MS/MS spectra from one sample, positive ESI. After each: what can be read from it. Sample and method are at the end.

{"spectrum": 1, "z": "1+", "selected_ion_mz": 167.1064, "ms2": {"79.054": [0.586, "C6H7+ (C4H8O2 lost)"], "84.960": 0.905, "93.070": [0.529, "C7H9+ (C3H6O2 lost)"], "107.085": [0.327, "C8H11+ (C2H4O2 lost)"], "121.101": [1.000, "C9H13+ (CH2O2 lost)"], "123.080": [0.288, "C8H11O+ (C2H4O lost)"], "125.060": [0.546, "C7H9O2+ (C3H6 lost)"], "149.059": 0.826, "149.096": [0.320, "C10H13O+ (H2O lost)"], "167.106": [0.687, "C10H15O2+ precursor"]}}
Result: C10H15O2+; most likely C10H14O2 as [M+H]+. No structure assigned. Estimated probability 0.75. Elutes at 203 s.
Candidates for C10H14O2 [M+H]+, with the chance of each: Perillic acid, C=C(C)C1CC=C(C(=O)O)CC1 (0.20); myrtenic acid, CC1(C)C2CC=C(C(=O)O)C1C2 (0.06); not listed (0.74)

{"spectrum": 2, "z": "1+", "selected_ion_mz": 309.1317, "ms2": {"81.070": [0.587, "C6H9+"], "95.085": [0.108, "C7H11+"], "99.080": [1.000, "C6H11O+"], "123.044": [0.410, "C7H7O2+"], "141.091": [0.122, "C8H13O2+"], "167.034": [0.171, "C8H7O4+"], "169.049": [0.254, "C8H9O4+"], "195.028": [0.107, "C9H7O5+"], "286.086": 0.256, "309.130": [0.224, "C16H21O6+ precursor"]}}
Result: Tentatively 11-Hydroxycurvularin, CC1CCCC(O)CC(=O)c2c(O)cc(O)cc2CC(=O)O1 (C16H20O6, [M+H]+). Estimated probability 0.67. Elutes at 203 s.
Candidates for C16H20O6 [M+H]+, with the chance of each: 11-Hydroxycurvularin, CC1CCCC(O)CC(=O)c2c(O)cc(O)cc2CC(=O)O1 (0.67); Curvulone C, CC1CCCC(CC(=O)c2c(O)cc(O)cc2CC(=O)O)O1 (0.09); Sumalactone D, CC(O)C1CCCCC(=O)c2c(O)cc(O)cc2CC(=O)O1 (0.04); not listed (0.20)

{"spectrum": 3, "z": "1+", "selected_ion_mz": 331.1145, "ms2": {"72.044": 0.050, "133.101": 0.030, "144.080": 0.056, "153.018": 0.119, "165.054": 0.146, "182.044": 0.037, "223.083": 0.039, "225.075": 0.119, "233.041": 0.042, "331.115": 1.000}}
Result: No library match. No confident formula. Small ions: 144.080 C10H10N+, 72.044 C3H6NO+. Elutes at 204 s.

{"spectrum": 4, "z": "1+", "selected_ion_mz": 449.1912, "ms2": {"147.116": [0.280, "C11H15+"], "209.056": [0.224, "C9H9N2O4+"], "237.050": [0.542, "C10H9N2O5+"], "255.061": [0.473, "C10H11N2O6+"], "298.143": [0.345, "C18H20NO3+"], "328.154": [0.251, "C19H22NO4+"], "356.103": 0.281, "403.185": [1.000, "C21H27N2O6+ (CH2O2 lost)"], "413.169": [0.249, "C22H25N2O6+ (2 H2O lost)"], "431.179": 0.813}}
Result: C22H29N2O8+; most likely C22H28N2O8 as [M+H]+. No structure assigned. Estimated probability 0.84. Elutes at 205 s.

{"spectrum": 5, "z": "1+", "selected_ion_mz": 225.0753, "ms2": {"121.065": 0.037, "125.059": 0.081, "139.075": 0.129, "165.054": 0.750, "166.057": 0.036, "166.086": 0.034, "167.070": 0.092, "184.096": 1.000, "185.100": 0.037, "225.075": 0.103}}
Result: Ion formula probably C11H13O5+. Much of the strong signal is not assigned to this ion. Elutes at 205 s.

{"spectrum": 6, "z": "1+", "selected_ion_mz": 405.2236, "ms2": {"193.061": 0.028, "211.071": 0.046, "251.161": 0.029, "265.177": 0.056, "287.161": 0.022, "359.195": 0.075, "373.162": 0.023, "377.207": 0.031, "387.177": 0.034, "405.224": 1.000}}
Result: Composition C21H34NaO6+; not identified further. A better scan would help confirm this. Elutes at 206 s.

{"spectrum": 7, "z": "1+", "selected_ion_mz": 382.2213, "ms2": {"105.070": [0.044, "C8H9+"], "123.044": [0.053, "C7H7O2+"], "147.117": [0.149, "C11H15+"], "153.018": [0.069, "C7H5O4+"], "165.127": [0.044, "C11H17O+"], "195.065": [0.041, "C10H11O4+"], "319.153": [0.201, "C18H23O5+ (C2H9NO lost)"], "337.164": [1.000, "C18H25O6+ (C2H7N lost)"], "338.167": 0.118, "341.135": 0.097}}
Result: C20H32NO6+; most likely C20H28O6 as [M+NH4]+. No structure assigned. Estimated probability 0.85. Elutes at 207 s.

{"spectrum": 8, "z": "1+", "selected_ion_mz": 207.1012, "ms2": {"84.960": 0.158, "120.081": 0.077, "125.096": [0.111, "C8H13O+ (C4H2O2 lost)"], "131.085": [0.073, "C10H11+ (C2H4O3 lost)"], "135.044": [0.096, "C8H7O2+ (C4H8O lost)"], "143.997": 0.087, "147.080": [0.231, "C10H11O+ (C2H4O2 lost)"], "161.096": [1.000, "C11H13O+ (CH2O2 lost)"], "189.089": 0.099, "207.101": [0.599, "C12H15O3+ precursor"]}}
Result: Composition C12H15O3+; not identified further. A better scan would help confirm this. Estimated probability 0.98. Elutes at 207 s.

{"spectrum": 9, "z": "1+", "selected_ion_mz": 363.2155, "ms2": {"145.101": [0.430, "C11H13+"], "156.029": 0.619, "187.148": [0.542, "C14H19+"], "233.117": [0.565, "C14H17O3+"], "234.120": 0.690, "302.102": 0.416, "303.105": 0.751, "327.195": [0.361, "C21H27O3+ (2 H2O lost)"], "345.152": 1.000, "345.205": [0.466, "C21H29O4+ (H2O lost)"]}}
Result: C21H31O5+; most likely C21H30O5 as [M+H]+. No structure assigned. Estimated probability 0.81. Elutes at 207 s.
Candidates for C21H30O5 [M+H]+, with the chance of each: 17,21-dihydroxy-5beta-pregnane-3,11,20-trione, CC12CCC(=O)CC1CCC1C2C(=O)CC2(C)C1CCC2(O)C(=O)CO (0.31); not listed (0.69)

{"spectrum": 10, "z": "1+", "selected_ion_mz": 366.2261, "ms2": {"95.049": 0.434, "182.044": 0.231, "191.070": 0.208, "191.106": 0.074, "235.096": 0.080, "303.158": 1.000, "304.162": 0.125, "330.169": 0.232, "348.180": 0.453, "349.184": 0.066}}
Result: Likely metal adduct ion. Estimated probability 0.52. Elutes at 208 s.

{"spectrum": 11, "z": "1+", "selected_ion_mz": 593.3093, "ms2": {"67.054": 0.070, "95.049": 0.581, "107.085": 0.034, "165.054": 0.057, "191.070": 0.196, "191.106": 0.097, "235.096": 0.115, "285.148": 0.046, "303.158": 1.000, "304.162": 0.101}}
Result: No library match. Formula candidates: C35H45O8+ (score 0.87, explains 92%). The first would be C35H44O8 as [M+H]+. Under C35H45O8+: fragment formulas: 303.158 C18H23O4+, 285.148 C18H21O3+, 235.096 C13H15O4+, 191.106 C12H15O2+, 191.070 C11H11O3+, 165.054 C9H9O3+, 95.049 C6H7O+, 67.054 C5H7+. Elutes at 209 s.

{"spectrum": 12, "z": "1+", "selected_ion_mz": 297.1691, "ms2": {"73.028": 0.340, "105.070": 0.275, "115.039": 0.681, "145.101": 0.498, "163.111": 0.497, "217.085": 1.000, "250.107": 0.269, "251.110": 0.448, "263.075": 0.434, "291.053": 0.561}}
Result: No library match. No confident formula. Small ions: 163.111 C11H15O+, 145.101 C11H13+, 115.039 C5H7O3+, 105.070 C8H9+, 73.028 C3H5O2+. Elutes at 209 s.

{"spectrum": 13, "z": "1+", "selected_ion_mz": 713.4191, "ms2": {"81.070": [0.078, "C6H9+"], "84.081": [0.234, "C5H10N+"], "123.116": [0.278, "C9H15+"], "159.065": [0.175, "C7H11O4+"], "166.159": [0.083, "C11H20N+"], "216.122": [1.000, "C10H18NO4+"], "285.180": [0.076, "C14H25N2O4+"], "298.200": [0.322, "C16H28NO4+"], "499.300": [0.109, "C25H43N2O8+"], "713.419": [0.238, "C36H61N2O12+ precursor"]}}
Result: Ion formula probably C36H61N2O12+. Estimated probability 0.67. Elutes at 210 s.

{"spectrum": 14, "z": "1+", "selected_ion_mz": 403.2079, "ms2": {"86.096": 0.023, "245.151": [0.032, "C14H22NaO2+"], "263.161": [0.472, "C14H24NaO3+"], "264.164": 0.044, "309.064": 0.028, "360.148": 0.020, "361.152": 0.128, "362.155": 0.045, "385.198": [0.035, "C21H30NaO5+ (H2O lost)"], "403.208": [1.000, "C21H32NaO6+ precursor"]}}
Result: C21H32NaO6+; most likely C21H32O6 as [M+Na]+. No structure assigned. A better scan would help confirm this. Estimated probability 0.78. Elutes at 210 s.

{"spectrum": 15, "z": "1+", "selected_ion_mz": 407.2388, "ms2": {"56.050": 0.027, "102.055": 0.060, "130.050": 0.073, "200.055": 0.020, "233.116": 0.021, "389.179": 0.036, "389.229": [0.406, "C21H34NaO5+ (H2O lost)"], "390.188": 0.037, "390.233": 0.054, "407.240": [1.000, "C21H36NaO6+ precursor"]}}
Result: C21H36NaO6+; most likely C21H36O6 as [M+Na]+. No structure assigned. A better scan would help confirm this. Estimated probability 0.91. Elutes at 210 s.
Candidates for C21H36O6 [M+Na]+, with the chance of each: dihydrostemphyloxin I, CCC(CO)C1C(C)(O)C(=O)C2CC(C)(O)CC(C)C2C1(C)C(=O)CCO (0.13); Dihydrosarcostin, CC(O)C1(O)CCC2(O)C3(O)CCC4CC(O)CCC4(C)C3CC(O)C12C (0.04); not listed (0.83)

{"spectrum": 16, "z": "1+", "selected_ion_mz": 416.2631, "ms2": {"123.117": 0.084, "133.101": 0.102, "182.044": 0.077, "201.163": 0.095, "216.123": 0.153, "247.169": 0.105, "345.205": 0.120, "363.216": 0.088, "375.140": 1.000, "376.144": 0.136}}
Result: Ion formula probably C21H38NO7+. A better scan would help confirm this. Much of the strong signal is not assigned to this ion. Elutes at 210 s.

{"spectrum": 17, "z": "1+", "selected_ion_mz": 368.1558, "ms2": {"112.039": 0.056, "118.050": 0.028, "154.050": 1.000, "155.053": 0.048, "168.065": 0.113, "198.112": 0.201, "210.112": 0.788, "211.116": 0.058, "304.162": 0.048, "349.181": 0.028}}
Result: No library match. No confident formula. Small ions: 168.065 C8H10NO3+, 154.050 C7H8NO3+, 112.039 C5H6NO2+. Elutes at 212 s.

{"spectrum": 18, "z": "1+", "selected_ion_mz": 307.1530, "ms2": {"133.101": 0.318, "155.033": [0.199, "C7H7O4+"], "165.066": 0.196, "169.049": [0.377, "C8H9O4+"], "201.111": [0.587, "C10H17O4+"], "247.095": [0.246, "C14H15O4+ (C3H8O lost)"], "276.995": 0.385, "288.149": 0.188, "289.141": 1.000, "307.154": [0.379, "C17H23O5+ precursor"]}}
Result: C17H23O5+; most likely C17H22O5 as [M+H]+. No structure assigned. Estimated probability 0.75. Elutes at 212 s.

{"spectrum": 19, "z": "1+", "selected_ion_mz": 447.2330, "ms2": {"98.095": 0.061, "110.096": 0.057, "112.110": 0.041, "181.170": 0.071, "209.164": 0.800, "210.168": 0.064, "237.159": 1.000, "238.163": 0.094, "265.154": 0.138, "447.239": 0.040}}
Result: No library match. Formula candidates: C20H35N2O9+ (score 0.55, explains 73%). Under C20H35N2O9+: fragment formulas: 265.154 C14H21N2O3+, 237.159 C13H21N2O2+, 209.164 C12H21N2O+, 181.170 C11H21N2+, 110.096 C7H12N+. Elutes at 213 s.

{"spectrum": 20, "z": "1+", "selected_ion_mz": 205.1308, "ms2": {"145.065": 0.053, "145.084": 0.047, "145.101": 0.113, "159.080": 0.050, "159.117": 0.067, "177.090": 0.073, "178.120": [0.581, "C9H17NNaO+ (HCN lost)"], "187.075": 0.044, "188.034": 0.164, "205.131": [1.000, "C10H18N2NaO+ precursor"]}}
Result: Ion formula probably C10H18N2NaO+. A better scan would help confirm this. Estimated probability 0.81. Elutes at 214 s.

{"spectrum": 21, "z": "1+", "selected_ion_mz": 228.2067, "ms2": {"72.081": [0.951, "C4H10N+"], "109.101": [0.110, "C8H13+"], "136.047": 0.075, "156.138": [0.674, "C9H18NO+ (C3H8N2 lost)"], "167.070": 0.139, "168.074": 0.276, "183.149": [0.708, "C10H19N2O+ (C2H7N lost)"], "195.065": 0.313, "196.068": 1.000, "210.111": 0.097}}
Result: Composition C12H26N3O+; not identified further. A better scan would help confirm this. Estimated probability 0.94. Elutes at 215 s.

{"spectrum": 22, "z": "1+", "selected_ion_mz": 395.1668, "ms2": {"109.101": 0.025, "125.021": [0.224, "C4H6NaO3+"], "275.125": [0.935, "C14H20NaO4+"], "276.128": 0.093, "341.173": 0.022, "359.146": 1.000, "360.149": 0.131, "377.155": [0.262, "C18H26NaO7+ (H2O lost)"], "378.159": 0.034, "395.166": [0.466, "C18H28NaO8+ precursor"]}}
Result: C18H28NaO8+; most likely C18H28O8 as [M+Na]+. No structure assigned. Estimated probability 0.82. Elutes at 216 s.

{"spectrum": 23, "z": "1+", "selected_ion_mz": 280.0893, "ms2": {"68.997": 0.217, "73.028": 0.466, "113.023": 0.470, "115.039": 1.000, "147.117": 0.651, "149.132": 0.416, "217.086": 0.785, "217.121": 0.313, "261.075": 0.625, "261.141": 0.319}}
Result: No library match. No confident formula. Small ions: 115.039 C5H7O3+, 113.023 C5H5O3+, 73.028 C3H5O2+. Elutes at 216 s.

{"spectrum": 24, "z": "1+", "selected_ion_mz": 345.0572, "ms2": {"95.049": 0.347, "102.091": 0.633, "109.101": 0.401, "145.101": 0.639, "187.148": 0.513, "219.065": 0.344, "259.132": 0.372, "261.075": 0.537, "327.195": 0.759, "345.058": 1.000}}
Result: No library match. No confident formula. Small ions: 109.101 C8H13+, 102.091 C5H12NO+, 95.049 C6H7O+. Elutes at 216 s.

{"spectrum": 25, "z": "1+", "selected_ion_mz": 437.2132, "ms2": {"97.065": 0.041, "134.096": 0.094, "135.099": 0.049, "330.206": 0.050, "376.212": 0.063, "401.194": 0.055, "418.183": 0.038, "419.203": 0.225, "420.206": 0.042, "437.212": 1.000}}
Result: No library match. No confident formula. Neutral losses: H2O to 419.203. Small ions: 134.096 C9H12N+, 97.065 C6H9O+. Elutes at 216 s.

{"spectrum": 26, "z": "1+", "selected_ion_mz": 376.2108, "ms2": {"142.050": [0.145, "C6H8NO3+"], "170.044": [0.549, "C7H8NO4+"], "210.039": [0.128, "C9H8NO5+"], "217.122": [0.149, "C14H17O2+"], "233.117": [0.313, "C14H17O3+"], "256.096": 0.167, "316.117": 0.374, "330.206": [0.222, "C20H28NO3+ (CH2O2 lost)"], "358.164": 0.502, "376.212": [1.000, "C21H30NO5+ precursor"]}}
Result: Ion formula probably C21H30NO5+. Estimated probability 0.83. Elutes at 217 s.

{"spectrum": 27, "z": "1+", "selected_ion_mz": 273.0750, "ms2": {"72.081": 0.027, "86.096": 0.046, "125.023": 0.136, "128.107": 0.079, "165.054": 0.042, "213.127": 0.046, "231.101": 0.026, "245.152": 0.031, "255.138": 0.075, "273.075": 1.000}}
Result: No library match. No confident formula. Small ions: 128.107 C7H14NO+, 125.023 C6H5O3+, 86.096 C5H12N+, 72.081 C4H10N+. Elutes at 217 s.

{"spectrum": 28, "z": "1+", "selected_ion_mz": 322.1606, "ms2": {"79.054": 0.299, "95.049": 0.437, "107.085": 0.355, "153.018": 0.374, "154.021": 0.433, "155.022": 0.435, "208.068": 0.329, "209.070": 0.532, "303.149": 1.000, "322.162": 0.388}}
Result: Ion formula probably C15H25NNaO5+. A better scan would help confirm this. Elutes at 219 s.

{"spectrum": 29, "z": "1+", "selected_ion_mz": 637.2990, "ms2": {"95.049": [0.088, "C6H7O+"], "107.085": [0.067, "C8H11+"], "153.018": [0.131, "C7H5O4+"], "155.033": [0.111, "C7H7O4+"], "179.106": [0.071, "C11H15O2+"], "207.065": [0.111, "C11H11O4+"], "223.095": [0.056, "C12H15O4+"], "301.143": [0.227, "C18H21O4+"], "319.153": [1.000, "C18H23O5+"], "320.157": 0.095}}
Result: C36H45O10+; most likely C18H22O5 as [2M+H]+. No structure assigned. This ion alone may not settle the call. Estimated probability 0.86. Elutes at 219 s.

{"spectrum": 30, "z": "1+", "selected_ion_mz": 336.1804, "ms2": {"87.044": [0.519, "C4H7O2+"], "119.085": [0.553, "C9H11+"], "133.101": 0.505, "161.096": [1.000, "C11H13O+"], "177.127": [0.615, "C12H17O+"], "179.106": [0.842, "C11H15O2+"], "255.138": [0.558, "C17H19O2+ (CH7NO3 lost)"], "283.132": [0.721, "C18H19O3+ (2 H2O + NH3 lost)"], "301.143": [0.829, "C18H21O4+ (H2O + NH3 lost)"], "319.153": [0.621, "C18H23O5+ (NH3 lost)"]}}
Result: Ion formula probably C18H26NO5+. Estimated probability 0.63. Elutes at 220 s.

{"spectrum": 31, "z": "1+", "selected_ion_mz": 695.3525, "ms2": {"133.101": 0.061, "182.044": [0.509, "C8H8NO4+"], "330.169": [0.646, "C19H24NO4+"], "331.172": 0.075, "341.135": 0.589, "342.138": 0.084, "348.180": [1.000, "C19H26NO5+"], "349.183": 0.101, "376.175": [0.231, "C20H26NO6+"], "377.175": 0.056}}
Result: Ion formula probably C38H51N2O10+. Estimated probability 0.53. Elutes at 220 s.

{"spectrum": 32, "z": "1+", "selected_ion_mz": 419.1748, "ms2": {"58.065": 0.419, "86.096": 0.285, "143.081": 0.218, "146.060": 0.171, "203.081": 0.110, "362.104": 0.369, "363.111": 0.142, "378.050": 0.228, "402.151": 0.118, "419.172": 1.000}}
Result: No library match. Formula candidates: C20H27N4O4S+ (score 0.12, explains 74%). Small ions: 143.081 C6H11N2O2+, 86.096 C5H12N+, 58.065 C3H8N+. Elutes at 223 s.

{"spectrum": 33, "z": "1+", "selected_ion_mz": 380.2055, "ms2": {"95.048": 0.125, "189.054": [0.042, "C11H9O3+"], "201.091": [0.061, "C13H13O2+"], "205.049": [0.055, "C11H9O4+"], "205.085": 0.032, "210.112": 0.021, "317.137": [0.205, "C18H21O5+ (C2H9NO lost)"], "318.140": 0.024, "335.148": [1.000, "C18H23O6+ (C2H7N lost)"], "336.151": 0.122}}
Result: C20H30NO6+; most likely C20H26O6 as [M+NH4]+. No structure assigned. Estimated probability 0.87. Elutes at 225 s.

{"spectrum": 34, "z": "1+", "selected_ion_mz": 669.2885, "ms2": {"95.049": [0.114, "C6H7O+"], "189.054": 0.030, "201.091": [0.046, "C13H13O2+"], "205.049": [0.048, "C11H9O4+"], "205.086": 0.025, "223.060": 0.023, "317.137": [0.153, "C18H21O5+"], "319.153": [0.043, "C18H23O5+"], "335.148": [1.000, "C18H23O6+"], "336.151": 0.102}}
Result: Ion formula probably C36H45O12+. Estimated probability 0.64. Elutes at 225 s.

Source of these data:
Organism: Alternaria
Mass spectrometer: Q Exactive
Material: fungal culture extract
Extract: ethyl acetate
Time: 3 weeks
Method: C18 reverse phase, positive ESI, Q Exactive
Project: Chemical and Genetic Fungal Diversity
